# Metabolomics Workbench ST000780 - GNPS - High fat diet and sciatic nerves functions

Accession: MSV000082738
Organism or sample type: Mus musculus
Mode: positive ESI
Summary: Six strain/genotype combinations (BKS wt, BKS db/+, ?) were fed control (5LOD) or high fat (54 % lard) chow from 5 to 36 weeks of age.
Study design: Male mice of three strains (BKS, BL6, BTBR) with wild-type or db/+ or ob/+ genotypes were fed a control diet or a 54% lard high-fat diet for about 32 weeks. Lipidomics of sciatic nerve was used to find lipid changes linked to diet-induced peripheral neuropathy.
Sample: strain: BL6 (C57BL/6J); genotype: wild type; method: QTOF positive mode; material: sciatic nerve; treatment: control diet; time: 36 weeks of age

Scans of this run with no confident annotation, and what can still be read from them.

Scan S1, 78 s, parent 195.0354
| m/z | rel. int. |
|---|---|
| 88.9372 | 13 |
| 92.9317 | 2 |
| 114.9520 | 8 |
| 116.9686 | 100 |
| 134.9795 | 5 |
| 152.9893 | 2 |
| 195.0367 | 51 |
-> Likely inorganic or metal-containing ion. Estimated probability 0.80.

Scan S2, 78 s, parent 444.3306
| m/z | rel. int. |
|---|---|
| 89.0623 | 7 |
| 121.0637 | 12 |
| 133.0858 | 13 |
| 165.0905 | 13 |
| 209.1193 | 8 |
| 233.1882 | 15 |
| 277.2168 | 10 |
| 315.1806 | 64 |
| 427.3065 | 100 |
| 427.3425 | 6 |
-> Mass differences fit NH3 to 427.3065. Likely CC(C)(C)CC(C)(C)c1ccc(OCCOCCOCCOCCOCCO)cc1 (C24H42O6, [M+NH4]+). Likely class: Benzene and substituted derivatives. This scan alone may not settle the call. Estimated probability 0.71.
Ranked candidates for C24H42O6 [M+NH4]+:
  CC(C)(C)CC(C)(C)c1ccc(OCCOCCOCCOCCOCCO)cc1: 71%
  other: 29%

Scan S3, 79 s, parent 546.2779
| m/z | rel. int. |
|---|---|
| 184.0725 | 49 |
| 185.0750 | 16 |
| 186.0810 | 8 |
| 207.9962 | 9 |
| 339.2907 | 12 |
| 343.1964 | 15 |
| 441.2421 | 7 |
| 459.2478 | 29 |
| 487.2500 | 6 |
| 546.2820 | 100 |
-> Ion formula probably C24H46NNaO9P+. This scan alone may not settle the call. Estimated probability 0.82.

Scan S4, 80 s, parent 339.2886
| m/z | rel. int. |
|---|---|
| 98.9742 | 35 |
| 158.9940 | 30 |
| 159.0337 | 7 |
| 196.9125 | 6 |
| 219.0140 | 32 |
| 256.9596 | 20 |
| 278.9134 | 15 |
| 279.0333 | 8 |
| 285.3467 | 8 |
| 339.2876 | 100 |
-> Ion formula probably C21H39O3+. This ion alone may not settle the call.

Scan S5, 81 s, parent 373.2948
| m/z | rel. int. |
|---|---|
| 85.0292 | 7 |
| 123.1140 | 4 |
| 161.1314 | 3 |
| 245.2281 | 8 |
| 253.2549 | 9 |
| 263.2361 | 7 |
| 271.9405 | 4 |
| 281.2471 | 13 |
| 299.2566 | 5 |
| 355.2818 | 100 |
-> Ion formula probably C21H41O5+. This ion alone may not settle the call.

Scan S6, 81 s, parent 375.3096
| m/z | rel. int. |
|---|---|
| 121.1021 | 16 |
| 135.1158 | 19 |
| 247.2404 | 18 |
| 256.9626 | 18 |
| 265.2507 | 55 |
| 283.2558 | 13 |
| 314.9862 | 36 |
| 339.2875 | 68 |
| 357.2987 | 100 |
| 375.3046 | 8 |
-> Mass differences fit H2O to 357.2987. Tentatively the lipid MG 18:0;O (C21H42O5, [M+H]+). Estimated probability 0.67.

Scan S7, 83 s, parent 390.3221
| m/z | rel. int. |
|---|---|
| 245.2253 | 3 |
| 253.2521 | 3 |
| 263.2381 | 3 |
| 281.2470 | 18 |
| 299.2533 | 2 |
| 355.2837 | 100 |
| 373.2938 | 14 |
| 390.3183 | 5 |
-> Likely formula C21H40O5 ([M+NH4]+, ion C21H44NO5+). Likely class: Glycerolipids. Estimated probability 0.99.

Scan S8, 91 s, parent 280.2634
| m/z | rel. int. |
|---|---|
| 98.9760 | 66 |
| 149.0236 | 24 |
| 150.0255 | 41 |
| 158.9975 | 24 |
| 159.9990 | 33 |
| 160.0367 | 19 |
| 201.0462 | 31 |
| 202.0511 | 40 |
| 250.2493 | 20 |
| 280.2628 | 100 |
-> Ion formula probably C18H34NO+. This ion alone may not settle the call. Some main peaks are unassigned, so the spectrum may be mixed.

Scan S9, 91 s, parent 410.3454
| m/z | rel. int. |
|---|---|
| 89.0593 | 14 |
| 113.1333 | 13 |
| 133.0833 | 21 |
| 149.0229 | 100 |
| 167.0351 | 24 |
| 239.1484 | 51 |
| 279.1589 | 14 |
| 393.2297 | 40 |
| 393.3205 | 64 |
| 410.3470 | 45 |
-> Mass differences fit NH3 to 393.3205. Likely formula C21H44O6 ([M+NH4]+, ion C21H48NO6+).

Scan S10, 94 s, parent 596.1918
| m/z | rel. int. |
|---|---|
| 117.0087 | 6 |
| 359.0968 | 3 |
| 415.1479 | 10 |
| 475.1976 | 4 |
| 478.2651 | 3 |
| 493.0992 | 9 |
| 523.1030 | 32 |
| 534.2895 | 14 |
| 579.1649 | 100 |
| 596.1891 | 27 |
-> Mass differences fit NH3 to 579.1649. Tentative formulas, best first: C22H34N3O16+ (79% of fragment height).

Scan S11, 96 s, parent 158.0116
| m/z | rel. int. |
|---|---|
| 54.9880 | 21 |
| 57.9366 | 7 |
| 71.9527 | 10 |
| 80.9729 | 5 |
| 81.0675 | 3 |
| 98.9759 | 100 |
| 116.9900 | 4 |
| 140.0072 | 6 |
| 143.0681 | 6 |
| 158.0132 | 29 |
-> Likely inorganic or metal-containing ion. Estimated probability 0.80.

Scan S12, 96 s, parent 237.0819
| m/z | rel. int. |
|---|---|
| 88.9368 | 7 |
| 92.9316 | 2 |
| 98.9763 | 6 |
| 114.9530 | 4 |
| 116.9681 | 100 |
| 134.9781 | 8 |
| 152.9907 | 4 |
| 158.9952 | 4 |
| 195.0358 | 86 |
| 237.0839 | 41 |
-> Likely calcium adduct ion: CaC8H21O3S+. Estimated probability 0.93.

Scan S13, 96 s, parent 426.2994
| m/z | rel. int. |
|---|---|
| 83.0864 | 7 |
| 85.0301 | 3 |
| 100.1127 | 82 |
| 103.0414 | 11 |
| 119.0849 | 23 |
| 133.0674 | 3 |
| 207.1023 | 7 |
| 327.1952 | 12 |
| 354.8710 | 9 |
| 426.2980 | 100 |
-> Ion formula probably C27H40NO3+. Estimated probability 0.85.

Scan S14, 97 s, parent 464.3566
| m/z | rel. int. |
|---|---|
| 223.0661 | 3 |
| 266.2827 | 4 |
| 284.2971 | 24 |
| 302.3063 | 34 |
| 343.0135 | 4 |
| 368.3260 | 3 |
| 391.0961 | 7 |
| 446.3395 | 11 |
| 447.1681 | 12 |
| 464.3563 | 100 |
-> Mass differences fit C6H10O5 to 302.3063, C6H12O6 to 284.2971. Tentatively the lipid HexSPB 18:0;O2 (C24H49NO7, [M+H]+). Estimated probability 0.56.

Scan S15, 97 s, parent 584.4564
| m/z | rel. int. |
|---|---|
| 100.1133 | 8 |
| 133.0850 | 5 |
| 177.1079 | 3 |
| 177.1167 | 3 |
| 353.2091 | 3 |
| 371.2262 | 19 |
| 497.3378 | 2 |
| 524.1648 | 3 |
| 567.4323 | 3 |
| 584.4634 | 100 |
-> Mass differences fit NH3 to 567.4323. Fragments with one fitting formula: 100.1133 C6H14N+.

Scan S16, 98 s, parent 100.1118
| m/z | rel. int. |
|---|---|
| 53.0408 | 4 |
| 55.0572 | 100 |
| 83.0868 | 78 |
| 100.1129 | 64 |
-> The ion is C6H14N+.

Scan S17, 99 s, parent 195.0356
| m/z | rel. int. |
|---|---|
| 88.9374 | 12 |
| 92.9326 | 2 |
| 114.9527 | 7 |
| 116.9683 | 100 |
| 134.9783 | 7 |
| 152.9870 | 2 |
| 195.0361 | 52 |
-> Likely inorganic or metal-containing ion. Estimated probability 0.80.

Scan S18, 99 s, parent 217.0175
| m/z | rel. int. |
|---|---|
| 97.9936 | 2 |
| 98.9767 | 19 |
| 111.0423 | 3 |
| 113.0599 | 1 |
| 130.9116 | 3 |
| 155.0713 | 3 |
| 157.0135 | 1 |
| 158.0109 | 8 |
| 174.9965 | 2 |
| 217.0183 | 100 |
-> Likely iron adduct ion: FeC10H11NO+. Estimated probability 0.55.

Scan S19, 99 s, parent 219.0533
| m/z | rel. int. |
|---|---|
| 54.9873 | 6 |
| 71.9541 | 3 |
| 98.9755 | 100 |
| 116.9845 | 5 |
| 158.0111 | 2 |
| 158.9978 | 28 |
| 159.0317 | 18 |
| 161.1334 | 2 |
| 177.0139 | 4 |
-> Likely metal adduct ion. Estimated probability 0.60.

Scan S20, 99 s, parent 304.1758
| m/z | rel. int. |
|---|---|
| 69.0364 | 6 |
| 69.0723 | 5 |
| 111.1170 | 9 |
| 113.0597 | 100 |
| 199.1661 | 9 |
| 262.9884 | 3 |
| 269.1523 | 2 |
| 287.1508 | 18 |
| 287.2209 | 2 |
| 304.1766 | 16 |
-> Mass differences fit NH3 to 287.1508. [M+NH4]+ of C14H22O6; a weak lead is C=C(C)C(=O)OCCOCCOCCOC(=O)C(=C)C or something close to it. Likely class: Carboxylic acids and derivatives. Estimated probability 0.52.
Ranked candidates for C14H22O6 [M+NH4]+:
  C=C(C)C(=O)OCCOCCOCCOC(=O)C(=C)C: 46%
  other: 54%

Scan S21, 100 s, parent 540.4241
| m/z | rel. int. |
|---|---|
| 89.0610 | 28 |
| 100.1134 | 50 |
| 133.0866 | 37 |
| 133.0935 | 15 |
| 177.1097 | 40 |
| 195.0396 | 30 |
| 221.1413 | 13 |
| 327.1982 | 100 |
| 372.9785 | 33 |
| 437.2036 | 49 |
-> Ion formula probably C31H58NO6+. The call may need more than this one scan.

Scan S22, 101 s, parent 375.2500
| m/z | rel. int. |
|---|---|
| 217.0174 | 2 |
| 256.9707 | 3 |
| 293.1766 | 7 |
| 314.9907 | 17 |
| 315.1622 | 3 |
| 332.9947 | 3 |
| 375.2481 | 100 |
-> The ion is C21H36NaO4+. This ion alone may not settle the call.

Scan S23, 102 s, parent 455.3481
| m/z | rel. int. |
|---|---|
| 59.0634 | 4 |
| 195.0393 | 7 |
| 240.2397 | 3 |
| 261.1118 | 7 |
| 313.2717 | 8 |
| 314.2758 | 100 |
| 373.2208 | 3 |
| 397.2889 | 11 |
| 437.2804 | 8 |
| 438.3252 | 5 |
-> The ion is C25H47N2O5+. This ion alone may not settle the call.

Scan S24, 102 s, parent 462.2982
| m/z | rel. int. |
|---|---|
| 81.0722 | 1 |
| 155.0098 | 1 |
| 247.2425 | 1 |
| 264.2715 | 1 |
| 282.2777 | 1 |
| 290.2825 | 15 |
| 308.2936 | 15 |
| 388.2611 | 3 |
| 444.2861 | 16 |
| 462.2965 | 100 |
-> Tentatively the lipid LPE O-18:3 (C23H44NO6P, [M+H]+). This ion alone may not settle the call. Estimated probability 0.54.

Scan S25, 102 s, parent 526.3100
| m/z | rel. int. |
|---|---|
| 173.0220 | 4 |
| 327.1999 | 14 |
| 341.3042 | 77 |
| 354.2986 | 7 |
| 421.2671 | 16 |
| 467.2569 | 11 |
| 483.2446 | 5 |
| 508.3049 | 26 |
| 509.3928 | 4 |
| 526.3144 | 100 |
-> Tentatively the lipid LPS 18:0 (C24H48NO9P, [M+H]+). Estimated probability 0.63.

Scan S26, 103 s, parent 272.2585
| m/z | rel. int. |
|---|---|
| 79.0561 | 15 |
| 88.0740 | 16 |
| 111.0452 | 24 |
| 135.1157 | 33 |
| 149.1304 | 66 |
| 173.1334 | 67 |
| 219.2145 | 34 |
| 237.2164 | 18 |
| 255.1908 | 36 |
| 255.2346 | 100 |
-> Unknown.

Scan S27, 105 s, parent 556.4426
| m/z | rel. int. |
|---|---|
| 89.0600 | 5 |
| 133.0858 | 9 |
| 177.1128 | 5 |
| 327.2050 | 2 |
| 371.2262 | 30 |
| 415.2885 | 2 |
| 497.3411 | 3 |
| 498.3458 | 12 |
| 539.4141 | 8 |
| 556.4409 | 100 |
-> Likely Octaethylene glycol monododecyl ether, CCCCCCCCCCCCOCCOCCOCCOCCOCCOCCOCCOCCO or a close isomer (C28H58O9, [M+NH4]+). Likely class: Organooxygen compounds. Estimated probability 0.72.
Ranked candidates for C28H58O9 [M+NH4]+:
  Octaethylene glycol monododecyl ether, CCCCCCCCCCCCOCCOCCOCCOCCOCCOCCOCCOCCO: 72%
  other: 28%

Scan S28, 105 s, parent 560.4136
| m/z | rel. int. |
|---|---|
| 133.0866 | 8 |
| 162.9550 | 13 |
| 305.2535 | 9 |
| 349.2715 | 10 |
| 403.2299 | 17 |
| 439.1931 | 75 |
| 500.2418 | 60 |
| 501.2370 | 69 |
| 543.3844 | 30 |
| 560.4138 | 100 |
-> Likely formula C30H54O8 ([M+NH4]+, ion C30H58NO8+).

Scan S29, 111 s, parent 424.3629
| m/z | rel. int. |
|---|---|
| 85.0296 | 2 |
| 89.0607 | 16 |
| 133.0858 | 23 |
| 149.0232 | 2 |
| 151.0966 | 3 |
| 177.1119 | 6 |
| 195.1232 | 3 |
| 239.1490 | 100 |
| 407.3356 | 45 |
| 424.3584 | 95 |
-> Mass differences fit NH3 to 407.3356. Fragments with one fitting formula: 89.0607 C4H9O2+.

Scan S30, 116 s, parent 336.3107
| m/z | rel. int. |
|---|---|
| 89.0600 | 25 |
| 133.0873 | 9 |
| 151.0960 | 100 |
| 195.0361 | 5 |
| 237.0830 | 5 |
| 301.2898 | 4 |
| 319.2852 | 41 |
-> Mass differences fit NH3 to 319.2852. Likely Triethylene Glycol Monododecyl Ether, CCCCCCCCCCCCOCCOCCOCCO or a close isomer (C18H38O4, [M+NH4]+). Likely class: Organooxygen compounds. Estimated probability 0.80.
Ranked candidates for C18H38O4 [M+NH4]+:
  Triethylene Glycol Monododecyl Ether, CCCCCCCCCCCCOCCOCCOCCO: 80%
  2-[2-[2-(10-methylundecoxy)ethoxy]ethoxy]ethanol, CC(C)CCCCCCCCCOCCOCCOCCO: 3%
  other: 17%

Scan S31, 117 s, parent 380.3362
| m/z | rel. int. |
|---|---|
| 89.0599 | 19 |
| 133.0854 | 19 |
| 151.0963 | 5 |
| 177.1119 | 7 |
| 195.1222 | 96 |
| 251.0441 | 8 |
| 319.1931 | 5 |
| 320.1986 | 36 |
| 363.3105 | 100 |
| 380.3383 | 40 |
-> Mass differences fit NH3 to 363.3105. Likely 3,6,9,12-Tetraoxatetracosan-1-ol, CCCCCCCCCCCCOCCOCCOCCOCCO or a close isomer (C20H42O5, [M+NH4]+). Likely class: Organooxygen compounds. Estimated probability 0.76.
Ranked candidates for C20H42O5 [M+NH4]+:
  3,6,9,12-Tetraoxatetracosan-1-ol, CCCCCCCCCCCCOCCOCCOCCOCCO: 76%
  2-[2-[2-[2-(3-methylundecoxy)ethoxy]ethoxy]ethoxy]ethanol, CCCCCCCCC(C)CCOCCOCCOCCOCCO: 4%
  other: 20%

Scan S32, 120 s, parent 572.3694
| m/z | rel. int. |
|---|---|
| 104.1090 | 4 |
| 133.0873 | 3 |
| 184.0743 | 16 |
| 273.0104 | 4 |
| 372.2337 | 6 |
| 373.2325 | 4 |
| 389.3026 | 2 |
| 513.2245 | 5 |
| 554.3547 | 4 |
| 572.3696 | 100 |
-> Likely formula C30H54NO7P ([M+H]+, ion C30H55NO7P+).

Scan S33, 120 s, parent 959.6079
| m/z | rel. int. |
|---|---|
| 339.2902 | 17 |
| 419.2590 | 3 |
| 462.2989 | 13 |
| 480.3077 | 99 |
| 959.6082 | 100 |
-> Ion formula probably C46H93N2O14P2+. Likely class: Glycerophospholipids. Estimated probability 0.85.

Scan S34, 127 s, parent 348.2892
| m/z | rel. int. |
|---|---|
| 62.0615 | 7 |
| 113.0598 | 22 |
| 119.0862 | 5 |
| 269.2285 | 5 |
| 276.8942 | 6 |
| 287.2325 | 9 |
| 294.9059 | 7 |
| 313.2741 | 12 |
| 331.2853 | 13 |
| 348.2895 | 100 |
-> The ion is C22H38NO2+.
